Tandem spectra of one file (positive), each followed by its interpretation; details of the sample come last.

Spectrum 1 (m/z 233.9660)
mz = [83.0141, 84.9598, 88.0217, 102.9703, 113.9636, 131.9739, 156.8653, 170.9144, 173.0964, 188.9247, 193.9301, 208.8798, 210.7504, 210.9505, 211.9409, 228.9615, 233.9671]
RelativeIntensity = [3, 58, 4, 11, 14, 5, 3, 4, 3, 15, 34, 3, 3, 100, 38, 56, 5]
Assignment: Reads as inorganic or metal-containing ion. Confidence 0.80. RT = 7.9 min

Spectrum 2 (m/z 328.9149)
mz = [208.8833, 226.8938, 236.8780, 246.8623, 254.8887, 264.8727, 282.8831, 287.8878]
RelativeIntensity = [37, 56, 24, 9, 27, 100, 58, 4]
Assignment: Reads as inorganic or metal-containing ion. Confidence 0.80. RT = 8.0 min

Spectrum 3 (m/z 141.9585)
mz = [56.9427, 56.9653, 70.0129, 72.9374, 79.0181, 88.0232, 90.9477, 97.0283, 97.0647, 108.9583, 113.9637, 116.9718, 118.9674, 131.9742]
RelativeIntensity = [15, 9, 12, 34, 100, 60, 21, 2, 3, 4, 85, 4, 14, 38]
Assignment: Reads as inorganic or metal-containing ion. Confidence 0.80. RT = 7.8 min

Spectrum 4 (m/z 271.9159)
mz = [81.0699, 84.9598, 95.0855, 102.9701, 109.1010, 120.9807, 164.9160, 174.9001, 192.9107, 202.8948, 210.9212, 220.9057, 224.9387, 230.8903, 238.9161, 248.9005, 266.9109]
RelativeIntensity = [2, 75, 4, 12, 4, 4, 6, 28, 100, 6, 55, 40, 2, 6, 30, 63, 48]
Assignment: Reads as inorganic or metal-containing ion. Confidence 0.80. RT = 8.0 min

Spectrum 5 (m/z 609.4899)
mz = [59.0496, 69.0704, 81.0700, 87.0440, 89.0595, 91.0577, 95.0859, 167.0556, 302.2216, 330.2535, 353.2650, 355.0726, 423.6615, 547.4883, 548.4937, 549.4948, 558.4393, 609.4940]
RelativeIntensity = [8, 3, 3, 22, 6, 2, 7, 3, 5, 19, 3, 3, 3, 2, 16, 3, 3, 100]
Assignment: Low-mass fragments fit 95.0859 C7H11+, 89.0595 C4H9O2+, 87.0440 C4H7O2+, 81.0700 C6H9+, 69.0704 C5H9+, 59.0496 C3H7O+. RT = 7.6 min

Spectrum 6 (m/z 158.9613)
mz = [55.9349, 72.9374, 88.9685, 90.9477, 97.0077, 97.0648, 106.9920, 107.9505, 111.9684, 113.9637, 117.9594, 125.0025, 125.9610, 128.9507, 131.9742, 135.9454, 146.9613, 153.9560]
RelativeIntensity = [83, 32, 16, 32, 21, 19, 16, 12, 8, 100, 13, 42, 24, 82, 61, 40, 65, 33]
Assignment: Reads as inorganic or metal-containing ion. Confidence 0.80. RT = 8.0 min

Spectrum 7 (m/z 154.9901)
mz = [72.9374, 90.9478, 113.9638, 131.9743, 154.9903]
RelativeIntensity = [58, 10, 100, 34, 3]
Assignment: Reads as inorganic or metal-containing ion. Confidence 0.80. RT = 7.7 min

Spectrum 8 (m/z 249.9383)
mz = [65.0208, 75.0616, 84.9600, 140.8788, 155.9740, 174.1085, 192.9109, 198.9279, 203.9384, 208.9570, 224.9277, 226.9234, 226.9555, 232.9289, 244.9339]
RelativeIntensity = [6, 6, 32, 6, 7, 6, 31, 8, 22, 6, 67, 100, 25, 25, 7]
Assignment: Reads as inorganic or metal-containing ion. Confidence 0.80. RT = 8.2 min

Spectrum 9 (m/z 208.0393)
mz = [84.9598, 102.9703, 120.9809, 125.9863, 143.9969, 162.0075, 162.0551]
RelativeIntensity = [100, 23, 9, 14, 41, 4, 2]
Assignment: Reads as calcium adduct ion (CaC7H10N3O2+). Confidence 0.80. RT = 8.0 min

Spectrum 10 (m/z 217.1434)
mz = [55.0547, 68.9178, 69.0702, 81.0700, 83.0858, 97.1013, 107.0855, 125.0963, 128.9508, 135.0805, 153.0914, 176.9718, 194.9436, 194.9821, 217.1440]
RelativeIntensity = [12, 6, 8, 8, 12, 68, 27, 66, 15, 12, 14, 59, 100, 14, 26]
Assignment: C11H21O4+; most likely C11H20O4 as [M+H]+. No structure assigned. Confidence 0.79. RT = 8.1 min.
Assigned peaks: m/z 217.1440 C11H21O4+ precursor; m/z 153.0914 C9H13O2+ loss of C2H8O2; m/z 135.0805 C9H11O+ loss of C2H10O3; m/z 125.0963 C8H13O+ loss of C3H8O3; m/z 107.0855 C8H11+ loss of C3H10O4; m/z 97.1013 C7H13+ loss of C4H8O4; m/z 83.0858 C6H11+ loss of C5H10O4; m/z 81.0700 C6H9+ loss of C5H12O4; m/z 69.0702 C5H9+ loss of C6H12O4; m/z 55.0547 C4H7+ loss of C7H14O4
Possible structures for C11H20O4 [M+H]+ (probability): Dimethyl azelate, COC(=O)CCCCCCCC(=O)OC: 0.17; azelaic acid monoethyl ester, CCOC(=O)CCCCCCCC(=O)O: 0.17; not listed: 0.66

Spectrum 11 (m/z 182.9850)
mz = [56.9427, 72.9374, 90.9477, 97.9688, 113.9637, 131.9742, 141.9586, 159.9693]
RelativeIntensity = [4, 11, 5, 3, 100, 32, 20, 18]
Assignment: Reads as inorganic or metal-containing ion. Confidence 0.80. RT = 7.9 min

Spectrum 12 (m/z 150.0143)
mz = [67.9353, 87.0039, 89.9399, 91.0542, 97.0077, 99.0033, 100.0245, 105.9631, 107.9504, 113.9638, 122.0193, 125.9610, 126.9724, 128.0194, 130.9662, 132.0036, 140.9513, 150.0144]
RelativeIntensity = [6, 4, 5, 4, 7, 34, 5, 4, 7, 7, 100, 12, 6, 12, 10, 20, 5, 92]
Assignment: Mass differences fit H2O to 132.0036, CO to 122.0193. RT = 8.1 min

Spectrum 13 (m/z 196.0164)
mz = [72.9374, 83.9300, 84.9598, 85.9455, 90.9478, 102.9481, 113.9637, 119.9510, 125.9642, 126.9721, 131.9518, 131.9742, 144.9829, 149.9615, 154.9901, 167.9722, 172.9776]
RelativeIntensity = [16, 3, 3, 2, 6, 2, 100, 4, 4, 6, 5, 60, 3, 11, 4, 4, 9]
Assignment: Reads as inorganic or metal-containing ion. Confidence 0.80. RT = 8.0 min

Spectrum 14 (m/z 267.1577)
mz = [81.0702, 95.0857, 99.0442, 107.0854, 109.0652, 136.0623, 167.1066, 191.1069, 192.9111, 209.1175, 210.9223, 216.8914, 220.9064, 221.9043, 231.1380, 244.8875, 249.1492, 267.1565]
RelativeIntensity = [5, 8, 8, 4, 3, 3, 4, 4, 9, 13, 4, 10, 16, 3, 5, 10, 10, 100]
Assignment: Mass differences fit 2 H2O to 231.1380. Low-mass fragments fit 109.0652 C7H9O+, 107.0854 C8H11+, 95.0857 C7H11+, 81.0702 C6H9+. RT = 8.1 min

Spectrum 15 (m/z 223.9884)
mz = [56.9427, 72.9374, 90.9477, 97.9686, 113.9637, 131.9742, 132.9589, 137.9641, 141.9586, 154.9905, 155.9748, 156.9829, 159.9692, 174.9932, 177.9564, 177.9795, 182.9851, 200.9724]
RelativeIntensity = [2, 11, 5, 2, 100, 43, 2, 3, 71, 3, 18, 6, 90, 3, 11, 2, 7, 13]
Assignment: Reads as inorganic or metal-containing ion. Confidence 0.80. RT = 7.9 min

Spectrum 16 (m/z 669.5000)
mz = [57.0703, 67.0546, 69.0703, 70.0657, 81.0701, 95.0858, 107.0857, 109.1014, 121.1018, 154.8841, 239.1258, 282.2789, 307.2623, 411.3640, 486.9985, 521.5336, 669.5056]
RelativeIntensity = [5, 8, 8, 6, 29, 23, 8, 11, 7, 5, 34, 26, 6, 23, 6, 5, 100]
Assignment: Low-mass fragments fit 109.1014 C8H13+, 107.0857 C8H11+, 95.0858 C7H11+, 81.0701 C6H9+, 70.0657 C4H8N+, 69.0703 C5H9+, 67.0546 C5H7+, 57.0703 C4H9+. RT = 7.7 min

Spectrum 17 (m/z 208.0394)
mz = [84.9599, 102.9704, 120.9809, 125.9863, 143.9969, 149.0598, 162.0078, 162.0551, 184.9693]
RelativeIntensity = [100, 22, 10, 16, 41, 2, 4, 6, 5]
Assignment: Reads as calcium adduct ion (CaC7H10N3O2+). Confidence 0.80. RT = 8.2 min

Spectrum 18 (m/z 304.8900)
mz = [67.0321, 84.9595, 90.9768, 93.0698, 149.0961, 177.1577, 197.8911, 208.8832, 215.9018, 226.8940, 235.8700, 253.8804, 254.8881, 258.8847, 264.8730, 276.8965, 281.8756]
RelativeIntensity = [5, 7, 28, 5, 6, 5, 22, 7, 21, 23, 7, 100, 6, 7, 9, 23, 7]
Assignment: Reads as inorganic or metal-containing ion. Confidence 0.80. RT = 8.1 min

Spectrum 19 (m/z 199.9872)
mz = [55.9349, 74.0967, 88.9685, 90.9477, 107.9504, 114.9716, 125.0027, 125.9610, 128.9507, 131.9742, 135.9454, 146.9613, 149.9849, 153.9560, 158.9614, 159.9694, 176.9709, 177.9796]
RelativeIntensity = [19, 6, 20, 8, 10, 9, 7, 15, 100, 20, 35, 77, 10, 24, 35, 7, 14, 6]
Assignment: Reads as inorganic or metal-containing ion. Confidence 0.80. RT = 7.9 min

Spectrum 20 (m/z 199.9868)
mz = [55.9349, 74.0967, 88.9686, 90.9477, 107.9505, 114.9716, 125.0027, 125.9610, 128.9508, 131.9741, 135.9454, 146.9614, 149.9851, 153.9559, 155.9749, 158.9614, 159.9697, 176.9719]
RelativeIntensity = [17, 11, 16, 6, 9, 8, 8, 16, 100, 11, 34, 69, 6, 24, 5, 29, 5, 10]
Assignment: Reads as inorganic or metal-containing ion. Confidence 0.80. RT = 8.1 min

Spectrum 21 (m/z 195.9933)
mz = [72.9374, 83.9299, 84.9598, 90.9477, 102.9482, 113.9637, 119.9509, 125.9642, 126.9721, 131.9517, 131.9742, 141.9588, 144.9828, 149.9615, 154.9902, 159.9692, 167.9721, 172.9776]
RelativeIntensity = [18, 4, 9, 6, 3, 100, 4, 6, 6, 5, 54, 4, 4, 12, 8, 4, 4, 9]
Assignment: Reads as inorganic or metal-containing ion. Confidence 0.80. RT = 7.7 min

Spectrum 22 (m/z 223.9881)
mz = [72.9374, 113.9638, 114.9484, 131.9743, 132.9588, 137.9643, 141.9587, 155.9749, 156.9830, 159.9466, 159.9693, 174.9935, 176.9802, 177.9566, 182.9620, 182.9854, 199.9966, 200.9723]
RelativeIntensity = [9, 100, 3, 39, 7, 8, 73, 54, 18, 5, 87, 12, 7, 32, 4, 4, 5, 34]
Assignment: Reads as inorganic or metal-containing ion. Confidence 0.80. RT = 8.1 min

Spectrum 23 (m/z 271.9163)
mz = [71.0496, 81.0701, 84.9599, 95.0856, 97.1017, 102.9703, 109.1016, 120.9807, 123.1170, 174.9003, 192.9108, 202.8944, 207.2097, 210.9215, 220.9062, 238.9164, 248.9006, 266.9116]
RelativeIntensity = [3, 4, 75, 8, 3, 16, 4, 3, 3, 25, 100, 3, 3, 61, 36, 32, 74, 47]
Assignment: Reads as inorganic or metal-containing ion. Confidence 0.80. RT = 8.1 min

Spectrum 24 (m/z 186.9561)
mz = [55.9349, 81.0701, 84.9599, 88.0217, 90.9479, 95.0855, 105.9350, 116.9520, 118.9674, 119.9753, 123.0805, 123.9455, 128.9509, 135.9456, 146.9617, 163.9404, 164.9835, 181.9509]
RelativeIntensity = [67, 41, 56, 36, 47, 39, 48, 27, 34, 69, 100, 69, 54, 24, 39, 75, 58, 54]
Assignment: Reads as inorganic or metal-containing ion. Confidence 0.80. RT = 8.2 min

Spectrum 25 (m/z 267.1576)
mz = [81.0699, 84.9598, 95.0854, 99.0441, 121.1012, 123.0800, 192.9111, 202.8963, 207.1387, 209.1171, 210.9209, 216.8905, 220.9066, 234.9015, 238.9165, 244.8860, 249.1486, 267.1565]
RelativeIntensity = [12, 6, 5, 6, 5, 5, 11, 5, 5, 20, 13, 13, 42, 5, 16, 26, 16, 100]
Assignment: Mass differences fit H2O to 249.1486. Low-mass fragments fit 95.0854 C7H11+, 81.0699 C6H9+. RT = 7.9 min

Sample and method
Sample origin: Homo sapiens
Instrument: Q Exactive
Clinical group: healthy
Method: C18 positive ESI, Q Exactive
Material: feces
Extract: ethanol-water (9:1)
Study: Amerindians UrbanizationGradient
